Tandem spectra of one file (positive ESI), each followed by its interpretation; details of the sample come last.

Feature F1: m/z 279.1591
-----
116.9764 2
142.1327 2
149.0233 100 "C8H5O3+"
196.9253 3
220.9706 5
262.1781 3
-----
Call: Likely formula C16H22O4 ([M+H]+, ion C16H23O4+). Elutes at 10.4 min.
Candidates for C16H22O4 [M+H]+, with the chance of each: Dibutyl phthalate, CCCCOC(=O)c1ccccc1C(=O)OCCCC: 30%; Diisobutyl phthalate, CC(C)COC(=O)c1ccccc1C(=O)OCC(C)C: 11%; MEHP, CCCCC(CC)COC(=O)c1ccccc1C(=O)O: 8%; Octyl hydrogen phthalate, CCCCCCCCOC(=O)c1ccccc1C(=O)O: 5%; other: 46%

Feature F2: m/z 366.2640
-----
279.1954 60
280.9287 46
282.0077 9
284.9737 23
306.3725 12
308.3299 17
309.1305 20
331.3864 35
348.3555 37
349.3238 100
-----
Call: Tentative composition C21H36NO4+. Much of the strong signal is not assigned to this ion. Elutes at 10.5 min.

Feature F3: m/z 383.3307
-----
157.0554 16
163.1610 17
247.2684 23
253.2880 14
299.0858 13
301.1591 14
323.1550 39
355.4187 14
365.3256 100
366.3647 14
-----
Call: Tentative composition C27H43O+. Elutes at 10.5 min.

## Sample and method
Instrument: LTQ Velos ETD
Method: LC-MS/MS lipidomics, positive mode
Run type: blank
Data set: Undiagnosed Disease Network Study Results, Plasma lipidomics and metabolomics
